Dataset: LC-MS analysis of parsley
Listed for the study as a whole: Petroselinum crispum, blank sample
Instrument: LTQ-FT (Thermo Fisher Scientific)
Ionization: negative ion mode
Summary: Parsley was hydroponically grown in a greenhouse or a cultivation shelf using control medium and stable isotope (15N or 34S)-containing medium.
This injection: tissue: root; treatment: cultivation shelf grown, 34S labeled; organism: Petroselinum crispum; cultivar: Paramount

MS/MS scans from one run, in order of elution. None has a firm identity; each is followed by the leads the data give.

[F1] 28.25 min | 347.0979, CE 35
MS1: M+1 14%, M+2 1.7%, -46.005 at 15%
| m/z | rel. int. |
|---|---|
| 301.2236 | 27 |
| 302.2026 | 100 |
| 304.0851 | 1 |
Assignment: Best ion formula, uncertain: C14H19O10-. A better scan would help confirm this. Some main peaks are unassigned, so the spectrum may be mixed.

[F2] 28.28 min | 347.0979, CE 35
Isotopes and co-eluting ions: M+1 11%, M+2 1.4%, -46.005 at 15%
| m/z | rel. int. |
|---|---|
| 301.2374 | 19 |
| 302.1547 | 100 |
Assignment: Best ion formula, uncertain: C14H19O10-. A better scan would help confirm this. Some main peaks are unassigned, so the spectrum may be mixed.

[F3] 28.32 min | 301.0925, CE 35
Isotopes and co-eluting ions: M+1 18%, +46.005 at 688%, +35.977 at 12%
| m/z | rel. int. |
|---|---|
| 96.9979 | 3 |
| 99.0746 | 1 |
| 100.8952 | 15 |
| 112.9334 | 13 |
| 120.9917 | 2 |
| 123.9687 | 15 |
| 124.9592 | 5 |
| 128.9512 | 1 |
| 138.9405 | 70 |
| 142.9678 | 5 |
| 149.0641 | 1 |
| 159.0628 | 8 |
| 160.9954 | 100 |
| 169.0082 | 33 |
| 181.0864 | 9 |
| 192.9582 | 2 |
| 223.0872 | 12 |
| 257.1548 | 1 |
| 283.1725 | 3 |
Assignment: Best ion formula, uncertain: C13H17O8-. This ion alone may not settle the call. Some main peaks are unassigned, so the spectrum may be mixed.

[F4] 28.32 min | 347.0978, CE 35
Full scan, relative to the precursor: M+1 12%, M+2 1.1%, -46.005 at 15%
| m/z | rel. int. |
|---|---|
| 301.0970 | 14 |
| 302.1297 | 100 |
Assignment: Best ion formula, uncertain: C14H19O10-. A better scan would help confirm this. Some main peaks are unassigned, so the spectrum may be mixed.

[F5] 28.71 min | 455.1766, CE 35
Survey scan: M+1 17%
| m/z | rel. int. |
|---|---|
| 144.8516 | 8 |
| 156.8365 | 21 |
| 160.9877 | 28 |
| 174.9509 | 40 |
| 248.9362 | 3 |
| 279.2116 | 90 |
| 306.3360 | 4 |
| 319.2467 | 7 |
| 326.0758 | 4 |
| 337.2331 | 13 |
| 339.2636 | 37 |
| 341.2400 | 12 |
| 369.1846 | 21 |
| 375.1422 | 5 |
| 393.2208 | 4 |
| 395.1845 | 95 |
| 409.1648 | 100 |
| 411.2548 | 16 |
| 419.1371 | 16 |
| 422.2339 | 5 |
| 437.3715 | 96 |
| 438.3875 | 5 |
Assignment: Best ion formula, uncertain: C18H31O13-. Some main peaks are unassigned, so the spectrum may be mixed.

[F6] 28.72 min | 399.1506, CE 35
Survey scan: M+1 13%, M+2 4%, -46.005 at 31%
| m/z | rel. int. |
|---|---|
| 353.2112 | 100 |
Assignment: Best ion formula, uncertain: C15H27O12-. This ion alone may not settle the call. Some main peaks are unassigned, so the spectrum may be mixed.

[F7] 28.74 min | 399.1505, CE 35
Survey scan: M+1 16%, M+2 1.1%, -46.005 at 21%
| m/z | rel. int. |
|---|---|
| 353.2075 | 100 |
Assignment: Best ion formula, uncertain: C15H27O12-. This ion alone may not settle the call. Some main peaks are unassigned, so the spectrum may be mixed.

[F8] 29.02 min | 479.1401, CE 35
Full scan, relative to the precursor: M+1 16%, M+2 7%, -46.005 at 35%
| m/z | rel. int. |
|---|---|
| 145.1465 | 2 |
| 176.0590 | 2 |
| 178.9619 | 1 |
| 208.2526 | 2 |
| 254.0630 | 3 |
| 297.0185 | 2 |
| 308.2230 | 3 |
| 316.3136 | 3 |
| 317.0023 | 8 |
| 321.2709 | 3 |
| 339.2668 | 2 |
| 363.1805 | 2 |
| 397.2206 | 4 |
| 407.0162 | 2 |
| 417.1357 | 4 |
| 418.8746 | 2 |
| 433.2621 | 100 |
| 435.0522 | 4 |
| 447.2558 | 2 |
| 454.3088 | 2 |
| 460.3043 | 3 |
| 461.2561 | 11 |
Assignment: Best ion formula, uncertain: C19H27O14-. This ion alone may not settle the call. Some main peaks are unassigned, so the spectrum may be mixed.

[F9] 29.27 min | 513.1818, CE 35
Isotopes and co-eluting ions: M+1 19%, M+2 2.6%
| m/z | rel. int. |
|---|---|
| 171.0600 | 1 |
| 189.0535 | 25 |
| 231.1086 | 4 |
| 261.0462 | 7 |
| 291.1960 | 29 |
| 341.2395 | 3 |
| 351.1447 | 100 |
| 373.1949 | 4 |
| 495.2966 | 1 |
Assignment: Ion C20H33O15-, likely [M-H]- of C20H34O15; structure open. A better scan would help confirm this.
Peak assignments: 261.0462 C6H13O11-; 351.1447 C18H23O7- (C2H10O8 lost)

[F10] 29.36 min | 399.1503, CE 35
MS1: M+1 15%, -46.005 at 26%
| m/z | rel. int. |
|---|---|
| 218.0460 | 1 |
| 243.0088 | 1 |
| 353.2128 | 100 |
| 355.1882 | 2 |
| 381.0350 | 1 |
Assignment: Composition C15H27O12-; not identified further. A better scan would help confirm this. Some main peaks are unassigned, so the spectrum may be mixed.

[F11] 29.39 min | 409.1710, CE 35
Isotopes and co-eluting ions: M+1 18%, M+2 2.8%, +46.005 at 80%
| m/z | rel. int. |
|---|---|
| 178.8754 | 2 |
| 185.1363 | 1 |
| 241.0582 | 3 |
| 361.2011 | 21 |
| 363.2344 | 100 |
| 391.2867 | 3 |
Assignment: Composition C17H29O11-; not identified further. A better scan would help confirm this. Some main peaks are unassigned, so the spectrum may be mixed.

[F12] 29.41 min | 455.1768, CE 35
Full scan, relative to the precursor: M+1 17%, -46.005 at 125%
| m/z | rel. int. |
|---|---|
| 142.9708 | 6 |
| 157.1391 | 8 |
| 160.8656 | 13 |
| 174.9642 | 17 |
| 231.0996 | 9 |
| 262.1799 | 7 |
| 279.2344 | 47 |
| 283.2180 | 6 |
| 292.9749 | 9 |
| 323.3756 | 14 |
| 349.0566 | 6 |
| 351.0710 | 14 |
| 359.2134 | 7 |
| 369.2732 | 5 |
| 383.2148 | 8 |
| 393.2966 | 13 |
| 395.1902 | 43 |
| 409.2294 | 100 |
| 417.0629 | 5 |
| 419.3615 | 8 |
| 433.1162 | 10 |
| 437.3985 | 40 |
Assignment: Best ion formula, uncertain: C18H31O13-. This ion alone may not settle the call. Some main peaks are unassigned, so the spectrum may be mixed.

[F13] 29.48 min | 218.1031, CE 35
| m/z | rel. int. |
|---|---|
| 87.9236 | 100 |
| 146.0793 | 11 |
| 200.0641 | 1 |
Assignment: Ion C9H16NO5-, likely [M-H]- of C9H17NO5; structure open. Some main peaks are unassigned, so the spectrum may be mixed. The spectrum may be mixed.

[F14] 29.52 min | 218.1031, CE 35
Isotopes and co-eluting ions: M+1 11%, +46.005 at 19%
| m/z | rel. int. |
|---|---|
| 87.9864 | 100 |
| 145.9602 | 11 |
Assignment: Best ion formula, uncertain: C9H16NO5-. A better scan would help confirm this. Some main peaks are unassigned, so the spectrum may be mixed.

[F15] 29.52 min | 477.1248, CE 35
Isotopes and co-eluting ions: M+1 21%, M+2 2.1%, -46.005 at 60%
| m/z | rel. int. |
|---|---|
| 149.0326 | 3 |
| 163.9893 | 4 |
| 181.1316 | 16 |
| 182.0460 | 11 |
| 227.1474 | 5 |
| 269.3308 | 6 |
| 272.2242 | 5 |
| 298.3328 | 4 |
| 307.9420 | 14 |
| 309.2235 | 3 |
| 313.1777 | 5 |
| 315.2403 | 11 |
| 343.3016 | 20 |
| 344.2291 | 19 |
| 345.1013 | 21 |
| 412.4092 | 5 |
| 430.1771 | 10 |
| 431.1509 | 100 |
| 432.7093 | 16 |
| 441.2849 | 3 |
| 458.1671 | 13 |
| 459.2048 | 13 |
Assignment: Best ion formula, uncertain: C19H25O14-. A better scan would help confirm this. Some main peaks are unassigned, so the spectrum may be mixed.

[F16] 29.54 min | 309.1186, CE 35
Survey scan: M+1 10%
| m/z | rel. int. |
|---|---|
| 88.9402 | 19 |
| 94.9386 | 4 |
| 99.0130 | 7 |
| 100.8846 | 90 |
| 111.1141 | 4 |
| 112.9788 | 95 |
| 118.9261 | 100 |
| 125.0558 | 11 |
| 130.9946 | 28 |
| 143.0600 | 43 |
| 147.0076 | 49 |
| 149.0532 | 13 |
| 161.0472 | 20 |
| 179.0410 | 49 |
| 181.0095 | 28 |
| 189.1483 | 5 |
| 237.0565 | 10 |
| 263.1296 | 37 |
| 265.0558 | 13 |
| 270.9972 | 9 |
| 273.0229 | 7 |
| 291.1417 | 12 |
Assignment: Composition C12H21O9-; not identified further. A better scan would help confirm this. Some main peaks are unassigned, so the spectrum may be mixed.

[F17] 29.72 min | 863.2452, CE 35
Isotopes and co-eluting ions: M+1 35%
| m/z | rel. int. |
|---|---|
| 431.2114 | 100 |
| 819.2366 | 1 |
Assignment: Best ion formula, uncertain: C36H47O24-.

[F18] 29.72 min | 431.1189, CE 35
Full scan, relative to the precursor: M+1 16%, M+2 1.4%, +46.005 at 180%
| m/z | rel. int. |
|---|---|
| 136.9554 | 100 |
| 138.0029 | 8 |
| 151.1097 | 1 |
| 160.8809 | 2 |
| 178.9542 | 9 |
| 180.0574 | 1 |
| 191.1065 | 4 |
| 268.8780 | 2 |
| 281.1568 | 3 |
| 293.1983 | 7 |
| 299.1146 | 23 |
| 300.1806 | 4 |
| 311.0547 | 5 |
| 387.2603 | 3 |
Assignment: Best ion formula, uncertain: C18H23O12-. This ion alone may not settle the call. Some main peaks are unassigned, so the spectrum may be mixed.

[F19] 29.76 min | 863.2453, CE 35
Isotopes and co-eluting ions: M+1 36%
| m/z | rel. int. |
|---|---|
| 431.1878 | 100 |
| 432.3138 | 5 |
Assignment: Ion C36H47O24-, likely [2M-H]- of C18H24O12; structure open. This ion alone may not settle the call.
Peak assignments: 431.1878 C27H27O5-

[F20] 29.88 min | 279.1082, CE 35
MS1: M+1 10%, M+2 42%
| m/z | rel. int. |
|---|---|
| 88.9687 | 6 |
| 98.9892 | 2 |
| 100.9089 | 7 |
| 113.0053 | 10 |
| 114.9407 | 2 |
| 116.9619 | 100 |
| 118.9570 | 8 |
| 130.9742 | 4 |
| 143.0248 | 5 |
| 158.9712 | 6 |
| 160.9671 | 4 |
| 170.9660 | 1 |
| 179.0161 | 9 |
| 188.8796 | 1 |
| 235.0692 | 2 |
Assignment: Composition C11H19O8-; not identified further. A better scan would help confirm this. Some main peaks are unassigned, so the spectrum may be mixed.

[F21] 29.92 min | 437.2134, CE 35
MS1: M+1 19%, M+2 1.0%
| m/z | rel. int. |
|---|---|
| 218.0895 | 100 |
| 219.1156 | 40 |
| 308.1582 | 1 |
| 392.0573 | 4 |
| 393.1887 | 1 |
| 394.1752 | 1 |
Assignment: Best ion formula, uncertain: C18H33N2O10-. This ion alone may not settle the call.

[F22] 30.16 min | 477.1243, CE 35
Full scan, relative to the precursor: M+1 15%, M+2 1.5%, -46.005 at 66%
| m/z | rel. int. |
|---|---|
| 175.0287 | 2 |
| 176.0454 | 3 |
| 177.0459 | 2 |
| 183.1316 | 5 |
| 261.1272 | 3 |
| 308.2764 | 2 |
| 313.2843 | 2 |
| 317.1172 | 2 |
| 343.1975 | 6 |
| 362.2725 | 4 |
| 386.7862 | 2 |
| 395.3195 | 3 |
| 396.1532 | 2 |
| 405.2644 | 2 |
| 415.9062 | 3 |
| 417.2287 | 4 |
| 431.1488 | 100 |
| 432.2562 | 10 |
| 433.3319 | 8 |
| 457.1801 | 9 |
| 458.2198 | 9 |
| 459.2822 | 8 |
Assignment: Best ion formula, uncertain: C19H25O14-. This ion alone may not settle the call. Some main peaks are unassigned, so the spectrum may be mixed.
